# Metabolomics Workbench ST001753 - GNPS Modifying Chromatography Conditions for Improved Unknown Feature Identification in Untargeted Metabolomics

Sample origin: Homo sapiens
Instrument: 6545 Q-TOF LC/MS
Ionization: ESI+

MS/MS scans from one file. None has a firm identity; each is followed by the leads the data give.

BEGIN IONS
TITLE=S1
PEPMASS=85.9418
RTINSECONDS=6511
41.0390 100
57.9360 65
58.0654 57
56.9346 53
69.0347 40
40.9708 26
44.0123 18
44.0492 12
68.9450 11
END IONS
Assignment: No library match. No formula scored well.

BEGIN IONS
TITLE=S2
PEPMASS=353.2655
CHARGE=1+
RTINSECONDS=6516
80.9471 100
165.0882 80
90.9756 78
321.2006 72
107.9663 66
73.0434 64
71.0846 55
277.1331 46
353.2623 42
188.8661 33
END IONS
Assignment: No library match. No formula scored well.

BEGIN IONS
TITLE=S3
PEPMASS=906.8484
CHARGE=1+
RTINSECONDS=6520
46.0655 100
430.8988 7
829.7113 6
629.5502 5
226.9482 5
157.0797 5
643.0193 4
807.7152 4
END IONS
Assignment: Tentative composition C57H112NO6+. Confidence 0.89.

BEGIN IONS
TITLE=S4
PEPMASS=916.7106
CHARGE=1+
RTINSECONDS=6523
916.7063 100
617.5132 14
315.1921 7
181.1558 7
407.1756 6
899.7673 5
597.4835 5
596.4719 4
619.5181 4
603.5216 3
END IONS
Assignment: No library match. No formula scored well.

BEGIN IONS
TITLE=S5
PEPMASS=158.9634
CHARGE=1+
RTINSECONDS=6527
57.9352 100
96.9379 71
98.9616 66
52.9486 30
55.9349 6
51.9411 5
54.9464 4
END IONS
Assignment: Reads as inorganic or metal-containing ion. Confidence 0.80.

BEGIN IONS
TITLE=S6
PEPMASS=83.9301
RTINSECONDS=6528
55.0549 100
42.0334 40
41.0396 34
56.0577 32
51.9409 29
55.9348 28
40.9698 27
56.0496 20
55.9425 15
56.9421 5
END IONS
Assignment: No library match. No formula scored well. Precursor loses CO to 55.9348.

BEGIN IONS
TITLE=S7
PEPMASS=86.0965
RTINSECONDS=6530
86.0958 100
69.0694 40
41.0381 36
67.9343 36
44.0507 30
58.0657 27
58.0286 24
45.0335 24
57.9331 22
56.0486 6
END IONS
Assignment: Ion C5H12N+, likely [M+H]+ of C5H11N; structure open.

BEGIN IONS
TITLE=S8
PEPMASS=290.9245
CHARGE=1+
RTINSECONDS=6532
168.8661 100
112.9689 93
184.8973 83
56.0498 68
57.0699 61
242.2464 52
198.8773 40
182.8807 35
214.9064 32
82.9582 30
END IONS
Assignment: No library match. No formula scored well. Low-mass fragments fit 57.0699 C4H9+, 56.0498 C3H6N+.

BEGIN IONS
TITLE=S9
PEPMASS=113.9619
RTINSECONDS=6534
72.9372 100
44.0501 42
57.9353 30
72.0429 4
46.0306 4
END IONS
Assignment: Reads as inorganic or metal-containing ion. Confidence 0.80.

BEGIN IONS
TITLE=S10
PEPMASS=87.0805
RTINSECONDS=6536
69.9341 100
43.0180 100 C2H3O+ (C3H8 lost)
55.0541 94 C4H7+ (CH4O lost)
45.0344 47 C2H5O+ (C3H6 lost)
56.9427 46
53.9407 41
87.0785 32
70.9405 17
42.0350 8
69.9656 3
END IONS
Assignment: Tentative composition C5H11O+. This spectrum alone may not be enough to confirm it. Confidence 0.82.

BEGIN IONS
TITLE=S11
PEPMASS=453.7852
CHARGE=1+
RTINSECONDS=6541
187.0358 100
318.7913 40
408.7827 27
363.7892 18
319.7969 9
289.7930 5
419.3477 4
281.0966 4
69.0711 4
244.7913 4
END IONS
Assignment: Reads as inorganic or metal-containing ion. Confidence 0.80.

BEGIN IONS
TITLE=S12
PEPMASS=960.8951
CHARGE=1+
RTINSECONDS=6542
100.1119 100
83.0853 11 C6H11+
960.8911 7 precursor
921.5256 6
101.1105 4
END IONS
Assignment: Tentative composition C61H118NO6+. Class: Glycerolipids. Confidence 0.85.

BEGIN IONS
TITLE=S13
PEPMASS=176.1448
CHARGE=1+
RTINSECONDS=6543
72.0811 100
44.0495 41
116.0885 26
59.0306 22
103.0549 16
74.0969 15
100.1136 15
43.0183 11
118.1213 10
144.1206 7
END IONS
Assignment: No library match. No formula scored well. Low-mass fragments fit 72.0811 C4H10N+, 44.0495 C2H6N+.

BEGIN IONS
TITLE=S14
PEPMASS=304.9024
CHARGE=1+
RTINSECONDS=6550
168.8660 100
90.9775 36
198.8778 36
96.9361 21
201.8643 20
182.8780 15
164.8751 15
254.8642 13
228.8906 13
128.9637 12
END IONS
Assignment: Reads as inorganic or metal-containing ion. Confidence 0.80.

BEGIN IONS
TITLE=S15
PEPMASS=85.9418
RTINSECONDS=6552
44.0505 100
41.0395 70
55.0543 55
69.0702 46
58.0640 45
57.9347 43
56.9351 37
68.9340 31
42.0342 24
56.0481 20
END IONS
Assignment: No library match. No formula scored well.

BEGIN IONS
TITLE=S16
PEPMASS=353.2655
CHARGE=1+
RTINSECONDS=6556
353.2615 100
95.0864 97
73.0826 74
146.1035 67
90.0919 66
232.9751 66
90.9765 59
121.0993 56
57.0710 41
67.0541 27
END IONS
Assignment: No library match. No formula scored well. Low-mass fragments fit 67.0541 C5H7+.

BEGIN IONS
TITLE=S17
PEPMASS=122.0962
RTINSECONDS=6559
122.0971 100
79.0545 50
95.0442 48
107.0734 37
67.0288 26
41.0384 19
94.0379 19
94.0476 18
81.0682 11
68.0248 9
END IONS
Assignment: Ion C8H12N+, likely [M+H]+ of C8H11N; structure open.

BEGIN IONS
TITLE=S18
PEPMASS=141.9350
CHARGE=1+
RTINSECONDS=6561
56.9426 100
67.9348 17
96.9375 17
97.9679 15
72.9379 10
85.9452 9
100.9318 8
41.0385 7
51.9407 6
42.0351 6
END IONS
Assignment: Reads as inorganic or metal-containing ion. Confidence 0.80.

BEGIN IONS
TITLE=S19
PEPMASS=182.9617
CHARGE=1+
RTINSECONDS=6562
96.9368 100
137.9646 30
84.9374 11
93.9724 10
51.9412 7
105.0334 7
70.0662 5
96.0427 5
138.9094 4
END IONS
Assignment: Reads as inorganic or metal-containing ion. Confidence 0.80.

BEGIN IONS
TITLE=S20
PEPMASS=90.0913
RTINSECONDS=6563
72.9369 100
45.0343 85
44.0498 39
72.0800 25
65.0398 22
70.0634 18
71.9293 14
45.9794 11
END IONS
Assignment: Tentative composition C4H12NO+. This spectrum alone may not be enough to confirm it. Much of the strong signal is not assigned to this ion.

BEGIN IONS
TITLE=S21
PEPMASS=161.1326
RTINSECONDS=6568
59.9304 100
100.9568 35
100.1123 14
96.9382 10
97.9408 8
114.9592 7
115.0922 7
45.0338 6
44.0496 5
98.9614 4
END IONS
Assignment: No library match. No formula scored well.

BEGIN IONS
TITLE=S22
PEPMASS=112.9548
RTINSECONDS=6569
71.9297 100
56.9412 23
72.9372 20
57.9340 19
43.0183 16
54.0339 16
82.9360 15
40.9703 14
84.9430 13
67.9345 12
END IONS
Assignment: Reads as inorganic or metal-containing ion. Confidence 0.80.

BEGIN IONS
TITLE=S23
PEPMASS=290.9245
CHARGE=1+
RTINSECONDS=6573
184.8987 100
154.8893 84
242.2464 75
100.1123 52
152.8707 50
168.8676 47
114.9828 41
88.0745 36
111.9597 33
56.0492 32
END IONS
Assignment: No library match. No formula scored well. Low-mass fragments fit 56.0492 C3H6N+.

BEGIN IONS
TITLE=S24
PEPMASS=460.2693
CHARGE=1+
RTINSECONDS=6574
46.0658 100 C2H8N+
119.0851 29 C9H11+
427.8126 20
428.3568 9
354.8606 8
74.0968 8 C4H12N+
348.1806 8 C19H26NO5+ (C7H12O lost)
383.8632 7
428.8283 7
384.8645 6
END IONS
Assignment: Tentative composition C26H38NO6+. Confidence 0.60.

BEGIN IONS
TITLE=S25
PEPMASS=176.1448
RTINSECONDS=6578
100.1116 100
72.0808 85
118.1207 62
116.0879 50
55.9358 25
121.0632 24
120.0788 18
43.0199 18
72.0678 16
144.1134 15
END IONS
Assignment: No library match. No formula scored well. Low-mass fragments fit 100.1116 C6H14N+, 72.0808 C4H10N+.

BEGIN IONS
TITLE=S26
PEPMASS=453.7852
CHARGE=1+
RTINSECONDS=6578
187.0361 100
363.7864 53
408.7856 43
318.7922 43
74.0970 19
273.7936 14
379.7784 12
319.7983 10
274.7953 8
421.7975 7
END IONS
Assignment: Reads as inorganic or metal-containing ion. Confidence 0.80.

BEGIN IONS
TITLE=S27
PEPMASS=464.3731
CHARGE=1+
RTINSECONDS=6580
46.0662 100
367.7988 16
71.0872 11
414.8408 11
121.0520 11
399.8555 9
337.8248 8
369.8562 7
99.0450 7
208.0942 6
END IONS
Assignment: Tentative composition C28H50NO4+.

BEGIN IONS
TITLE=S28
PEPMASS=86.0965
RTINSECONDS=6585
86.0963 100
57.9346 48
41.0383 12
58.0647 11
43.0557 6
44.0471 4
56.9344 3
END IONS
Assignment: Ion C5H12N+, likely [M+H]+ of C5H11N; structure open.

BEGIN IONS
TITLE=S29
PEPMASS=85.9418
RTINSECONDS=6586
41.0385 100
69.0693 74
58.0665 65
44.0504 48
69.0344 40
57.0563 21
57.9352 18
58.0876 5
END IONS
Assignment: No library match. No formula scored well.

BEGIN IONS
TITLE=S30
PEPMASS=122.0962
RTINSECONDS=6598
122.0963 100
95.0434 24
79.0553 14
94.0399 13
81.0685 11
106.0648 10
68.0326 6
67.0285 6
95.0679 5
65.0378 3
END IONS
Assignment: Composition C8H12N+; not identified further.
